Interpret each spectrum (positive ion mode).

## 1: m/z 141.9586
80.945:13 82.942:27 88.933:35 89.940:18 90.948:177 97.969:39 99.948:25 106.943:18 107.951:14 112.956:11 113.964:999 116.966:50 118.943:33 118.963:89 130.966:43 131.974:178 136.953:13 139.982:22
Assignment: Reads as inorganic or metal-containing ion. Confidence 0.80. tR 214 s.

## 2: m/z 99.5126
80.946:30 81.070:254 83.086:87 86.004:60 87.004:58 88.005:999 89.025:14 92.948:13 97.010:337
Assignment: No confident match or formula. tR 215 s.

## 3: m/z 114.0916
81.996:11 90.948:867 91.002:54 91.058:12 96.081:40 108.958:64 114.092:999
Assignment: Composition C6H12NO+; not identified further. tR 216 s.

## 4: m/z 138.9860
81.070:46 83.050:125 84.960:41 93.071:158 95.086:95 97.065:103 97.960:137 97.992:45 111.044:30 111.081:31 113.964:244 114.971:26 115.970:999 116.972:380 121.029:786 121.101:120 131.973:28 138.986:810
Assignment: Unassigned. tR 218 s.

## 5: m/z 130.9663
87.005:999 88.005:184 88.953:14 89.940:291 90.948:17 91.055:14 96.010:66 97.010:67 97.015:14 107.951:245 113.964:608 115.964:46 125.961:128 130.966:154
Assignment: Reads as inorganic or metal-containing ion. Confidence 0.80. tR 221 s.

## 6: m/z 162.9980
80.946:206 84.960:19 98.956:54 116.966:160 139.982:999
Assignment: Reads as inorganic or metal-containing ion. Confidence 0.80. tR 221 s.

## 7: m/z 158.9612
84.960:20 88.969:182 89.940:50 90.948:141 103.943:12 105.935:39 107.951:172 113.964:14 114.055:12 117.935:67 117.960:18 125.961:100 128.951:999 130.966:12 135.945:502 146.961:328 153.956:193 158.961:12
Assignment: Reads as inorganic or metal-containing ion. Confidence 0.80. tR 222 s.

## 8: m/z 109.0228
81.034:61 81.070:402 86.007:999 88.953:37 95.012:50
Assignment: Not annotated. tR 223 s.

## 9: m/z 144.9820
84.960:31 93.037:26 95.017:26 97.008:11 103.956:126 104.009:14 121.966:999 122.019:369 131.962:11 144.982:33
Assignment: Reads as inorganic or metal-containing ion. Confidence 0.80. tR 224 s.

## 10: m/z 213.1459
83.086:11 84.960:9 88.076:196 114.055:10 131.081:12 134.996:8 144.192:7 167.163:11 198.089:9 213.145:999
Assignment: Best ion formula, uncertain: C7H21N2O5+. Confidence 0.82. tR 224 s.
Peak formulas, by exact mass: 83.086 C6H11+ | 88.076 C4H10NO+ | 114.055 C5H8NO2+ loss of C2H13NO3 | 131.081 C5H11N2O2+ loss of C2H10O3 | 213.145 C7H21N2O5+ precursor

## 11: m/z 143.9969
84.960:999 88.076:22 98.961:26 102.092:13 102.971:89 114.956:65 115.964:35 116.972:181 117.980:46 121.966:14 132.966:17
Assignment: Reads as inorganic or metal-containing ion. Confidence 0.80. tR 226 s.

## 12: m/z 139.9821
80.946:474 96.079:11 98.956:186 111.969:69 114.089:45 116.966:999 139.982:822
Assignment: Reads as inorganic or metal-containing ion. Confidence 0.80. tR 226 s.

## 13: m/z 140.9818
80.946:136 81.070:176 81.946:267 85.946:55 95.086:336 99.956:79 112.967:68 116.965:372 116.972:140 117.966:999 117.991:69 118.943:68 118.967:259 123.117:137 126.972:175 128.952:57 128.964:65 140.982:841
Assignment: Reads as inorganic or metal-containing ion. Confidence 0.80. tR 228 s.

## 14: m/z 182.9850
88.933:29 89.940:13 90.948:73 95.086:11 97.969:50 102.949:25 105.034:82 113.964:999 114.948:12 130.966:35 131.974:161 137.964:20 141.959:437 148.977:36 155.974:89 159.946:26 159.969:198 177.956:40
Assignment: Reads as inorganic or metal-containing ion. Confidence 0.80. tR 229 s.

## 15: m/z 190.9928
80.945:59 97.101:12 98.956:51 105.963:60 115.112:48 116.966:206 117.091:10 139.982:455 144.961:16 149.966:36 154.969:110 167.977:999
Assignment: Reads as inorganic or metal-containing ion. Confidence 0.80. tR 229 s.

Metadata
Source: Streptomyces albus
Mass spectrometer: Q Exactive
Preparation in this study: Grown on ISP2 agar for 6 days; extracted with butanol or methanol; analysed on a Q Exactive.
Run details: time: 6 days; strain: ATCC 21838; medium: ISP2 agar
Data set: Streptomyces albus ATCC 21838
